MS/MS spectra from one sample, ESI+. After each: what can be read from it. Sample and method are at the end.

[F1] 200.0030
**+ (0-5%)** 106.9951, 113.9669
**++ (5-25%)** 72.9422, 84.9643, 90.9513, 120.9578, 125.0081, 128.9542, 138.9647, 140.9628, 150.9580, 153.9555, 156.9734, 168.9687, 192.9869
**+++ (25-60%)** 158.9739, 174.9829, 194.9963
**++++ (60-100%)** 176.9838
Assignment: Reads as inorganic or metal-containing ion. Estimated probability 0.80. Retention 0.1 min.

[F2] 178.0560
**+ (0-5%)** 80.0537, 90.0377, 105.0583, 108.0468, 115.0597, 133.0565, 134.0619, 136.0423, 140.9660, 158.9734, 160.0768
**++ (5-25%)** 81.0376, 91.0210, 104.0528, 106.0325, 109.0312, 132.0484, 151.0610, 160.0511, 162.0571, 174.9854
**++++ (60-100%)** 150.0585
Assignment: C6H12NO3S+; most likely C6H11NO3S as [M+H]+. No structure assigned. Estimated probability 0.87. Retention 1.0 min.
Possible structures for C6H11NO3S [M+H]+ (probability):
N-formyl-l-methionine, CSCCC(NC=O)C(=O)O (0.11)
2-acetamido-4-sulfanylbutanoic acid, CC(=O)NC(CCS)C(=O)O (0.07)
none of these (0.82)
Peak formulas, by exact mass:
91.0210 C3H7OS+
104.0528 C4H10NS+
106.0325 C3H8NOS+
109.0312 C3H9O2S+
132.0484 C5H10NOS+
150.0585 C5H12NO2S+

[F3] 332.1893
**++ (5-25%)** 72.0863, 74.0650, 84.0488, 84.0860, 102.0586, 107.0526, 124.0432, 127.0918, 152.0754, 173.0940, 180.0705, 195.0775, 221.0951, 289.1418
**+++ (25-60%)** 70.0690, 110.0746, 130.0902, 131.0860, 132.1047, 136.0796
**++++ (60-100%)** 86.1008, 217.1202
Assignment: Ion formula probably C19H26NO4+. This scan alone may not settle the call. Much of the strong signal is not assigned to this ion. Retention 2.8 min.

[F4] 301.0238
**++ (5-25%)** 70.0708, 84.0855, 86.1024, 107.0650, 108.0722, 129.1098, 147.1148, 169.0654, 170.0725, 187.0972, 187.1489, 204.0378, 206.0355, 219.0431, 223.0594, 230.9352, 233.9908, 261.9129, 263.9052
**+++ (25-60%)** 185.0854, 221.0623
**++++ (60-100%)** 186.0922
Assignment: Candidate ion formulas, none certain: C12H14ClN2OS2+ (score 0.29, explains 50%). Retention 1.8 min.

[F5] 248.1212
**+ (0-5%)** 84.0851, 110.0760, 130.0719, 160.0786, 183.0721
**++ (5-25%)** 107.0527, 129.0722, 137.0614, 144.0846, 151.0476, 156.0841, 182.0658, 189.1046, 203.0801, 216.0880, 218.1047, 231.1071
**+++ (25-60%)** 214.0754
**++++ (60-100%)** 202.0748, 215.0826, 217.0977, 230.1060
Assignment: Reads as metal adduct ion. Estimated probability 0.51. Retention 2.7 min.

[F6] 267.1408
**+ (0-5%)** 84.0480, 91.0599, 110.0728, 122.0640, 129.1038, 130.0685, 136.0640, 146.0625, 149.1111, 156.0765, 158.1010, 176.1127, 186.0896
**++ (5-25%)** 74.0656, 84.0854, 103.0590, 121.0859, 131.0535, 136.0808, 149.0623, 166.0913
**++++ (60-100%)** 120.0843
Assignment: Ion formula probably C18H19O2+. The call may need more than this one scan. Much of the strong signal is not assigned to this ion. Retention 2.5 min.

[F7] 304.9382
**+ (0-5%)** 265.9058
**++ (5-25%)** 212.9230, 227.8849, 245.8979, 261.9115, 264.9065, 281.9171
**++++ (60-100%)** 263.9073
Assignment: Reads as inorganic or metal-containing ion. Estimated probability 0.80. Retention 0.1 min.

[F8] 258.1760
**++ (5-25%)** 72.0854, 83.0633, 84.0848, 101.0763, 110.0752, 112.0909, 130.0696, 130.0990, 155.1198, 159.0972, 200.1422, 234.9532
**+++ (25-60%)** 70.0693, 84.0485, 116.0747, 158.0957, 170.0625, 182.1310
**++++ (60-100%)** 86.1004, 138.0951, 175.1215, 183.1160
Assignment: Not annotated. Retention 2.7 min.

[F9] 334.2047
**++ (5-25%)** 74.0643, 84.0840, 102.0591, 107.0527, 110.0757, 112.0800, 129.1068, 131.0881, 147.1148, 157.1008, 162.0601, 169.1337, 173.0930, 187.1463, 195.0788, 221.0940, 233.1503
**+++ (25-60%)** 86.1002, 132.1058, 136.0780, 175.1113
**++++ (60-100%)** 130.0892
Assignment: Ion formula probably C16H32NO4S+. The call may need more than this one scan. Much of the strong signal is not assigned to this ion. Retention 2.8 min.

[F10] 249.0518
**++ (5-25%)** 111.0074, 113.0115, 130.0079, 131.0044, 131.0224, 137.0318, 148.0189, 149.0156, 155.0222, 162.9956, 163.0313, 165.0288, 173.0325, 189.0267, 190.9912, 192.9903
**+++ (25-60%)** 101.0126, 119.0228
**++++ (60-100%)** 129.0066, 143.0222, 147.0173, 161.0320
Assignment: Reads as calcium adduct ion (CaC11H14N2Cl+). Estimated probability 0.58. Retention 0.4 min.

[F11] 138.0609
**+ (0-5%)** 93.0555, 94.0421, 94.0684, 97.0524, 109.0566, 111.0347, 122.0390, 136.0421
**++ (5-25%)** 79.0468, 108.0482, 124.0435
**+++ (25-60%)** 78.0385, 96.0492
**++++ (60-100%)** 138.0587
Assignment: Mass differences fit C2H2O to 96.0492, C2H4O2 to 78.0385. Retention 2.6 min.

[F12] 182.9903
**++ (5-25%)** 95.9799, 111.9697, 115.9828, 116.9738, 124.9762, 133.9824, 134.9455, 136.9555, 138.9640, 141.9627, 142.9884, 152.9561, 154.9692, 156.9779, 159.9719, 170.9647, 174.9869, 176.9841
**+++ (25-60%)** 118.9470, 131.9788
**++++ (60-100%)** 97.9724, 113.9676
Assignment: Reads as inorganic or metal-containing ion. Estimated probability 0.80. Retention 0.1 min.

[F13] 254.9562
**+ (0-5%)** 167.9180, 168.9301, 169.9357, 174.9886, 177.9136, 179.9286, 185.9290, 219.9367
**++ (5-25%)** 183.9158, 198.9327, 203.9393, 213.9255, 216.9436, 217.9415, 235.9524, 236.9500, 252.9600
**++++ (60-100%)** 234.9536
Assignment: Reads as inorganic or metal-containing ion. Estimated probability 0.80. Retention 0.2 min.

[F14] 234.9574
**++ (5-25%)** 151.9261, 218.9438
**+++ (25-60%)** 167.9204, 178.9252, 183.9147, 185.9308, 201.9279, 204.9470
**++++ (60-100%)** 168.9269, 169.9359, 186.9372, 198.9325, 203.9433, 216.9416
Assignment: Reads as inorganic or metal-containing ion. Estimated probability 0.80. Retention 0.1 min.

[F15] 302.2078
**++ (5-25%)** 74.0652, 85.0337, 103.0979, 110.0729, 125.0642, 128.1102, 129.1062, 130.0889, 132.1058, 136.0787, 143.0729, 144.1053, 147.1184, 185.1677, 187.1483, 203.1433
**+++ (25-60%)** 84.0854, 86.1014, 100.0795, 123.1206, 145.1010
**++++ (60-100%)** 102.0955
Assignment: Unknown. Retention 2.6 min.

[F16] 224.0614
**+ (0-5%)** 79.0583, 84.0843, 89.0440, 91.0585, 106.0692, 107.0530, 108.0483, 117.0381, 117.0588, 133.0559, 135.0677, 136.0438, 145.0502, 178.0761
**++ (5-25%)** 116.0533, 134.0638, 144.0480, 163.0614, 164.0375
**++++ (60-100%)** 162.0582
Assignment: Candidate ion formulas, none certain: C7H14NO5S+ (score 0.19, explains 88%). Retention 0.9 min.

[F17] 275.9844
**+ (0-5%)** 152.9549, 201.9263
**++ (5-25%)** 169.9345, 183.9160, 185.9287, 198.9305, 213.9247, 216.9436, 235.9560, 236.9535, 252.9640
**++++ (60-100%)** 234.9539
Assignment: Reads as inorganic or metal-containing ion. Estimated probability 0.80. Retention 0.1 min.

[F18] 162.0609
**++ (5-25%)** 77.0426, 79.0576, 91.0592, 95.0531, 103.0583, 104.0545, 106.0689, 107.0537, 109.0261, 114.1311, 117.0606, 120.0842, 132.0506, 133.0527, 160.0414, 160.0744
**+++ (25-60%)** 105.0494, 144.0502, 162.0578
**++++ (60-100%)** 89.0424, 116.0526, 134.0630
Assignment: C6H12NO2S+; most likely C6H11NO2S as [M+H]+. No structure assigned. Estimated probability 0.84. Retention 0.8 min.
Peak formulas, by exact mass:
77.0426 C3H9S+
89.0424 C4H9S+
91.0592 C4H11S+
103.0583 C5H11S+
104.0545 C4H10NS+
106.0689 C4H12NS+
107.0537 C4H11OS+
116.0526 C5H10NS+
134.0630 C5H12NOS+
162.0578 C6H12NO2S+ (precursor)

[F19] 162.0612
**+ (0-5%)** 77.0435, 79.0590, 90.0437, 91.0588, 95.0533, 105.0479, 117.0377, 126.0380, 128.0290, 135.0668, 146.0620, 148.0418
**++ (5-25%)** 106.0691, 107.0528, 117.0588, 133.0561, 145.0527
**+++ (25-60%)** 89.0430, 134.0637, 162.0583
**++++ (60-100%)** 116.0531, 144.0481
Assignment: C6H12NO2S+; most likely C6H11NO2S as [M+H]+. No structure assigned. Estimated probability 0.83. Retention 2.9 min.
Peak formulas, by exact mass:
89.0430 C4H9S+
106.0691 C4H12NS+
107.0528 C4H11OS+
116.0531 C5H10NS+
134.0637 C5H12NOS+
144.0481 C6H10NOS+
162.0583 C6H12NO2S+ (precursor)

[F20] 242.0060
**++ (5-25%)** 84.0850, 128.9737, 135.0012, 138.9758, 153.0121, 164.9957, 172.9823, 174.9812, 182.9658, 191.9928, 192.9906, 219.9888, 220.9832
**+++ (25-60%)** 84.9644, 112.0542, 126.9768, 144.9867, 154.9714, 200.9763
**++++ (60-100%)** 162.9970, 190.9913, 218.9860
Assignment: Reads as inorganic or metal-containing ion. Estimated probability 0.80. Retention 0.4 min.

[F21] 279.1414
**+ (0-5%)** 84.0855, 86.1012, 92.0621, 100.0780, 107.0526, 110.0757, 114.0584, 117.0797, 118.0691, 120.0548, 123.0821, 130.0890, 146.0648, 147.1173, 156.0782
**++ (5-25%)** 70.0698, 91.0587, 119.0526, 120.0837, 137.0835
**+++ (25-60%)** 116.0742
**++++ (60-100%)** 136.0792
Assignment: Ion formula probably C19H19O2+. The call may need more than this one scan. Much of the strong signal is not assigned to this ion. Retention 2.6 min.

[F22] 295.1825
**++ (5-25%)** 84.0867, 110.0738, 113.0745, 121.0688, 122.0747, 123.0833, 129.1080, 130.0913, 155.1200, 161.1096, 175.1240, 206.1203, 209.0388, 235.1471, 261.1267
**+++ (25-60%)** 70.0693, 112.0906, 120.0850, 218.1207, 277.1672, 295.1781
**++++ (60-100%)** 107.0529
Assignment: Unassigned. Retention 2.6 min.

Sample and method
Sample origin: Mus musculus
Acquired on: impact
Preparation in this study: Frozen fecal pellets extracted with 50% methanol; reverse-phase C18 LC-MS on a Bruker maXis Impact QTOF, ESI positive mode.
Material: feces
Treatment: uninfected control
Health: healthy
Method: LC-MS C18 positive ESI, maXis Impact
Infection phase: post
Latitude and longitude as deposited: 32.84 N, 117.26 W
Time: day 14 post-infection
Extract: 50% methanol
Accession: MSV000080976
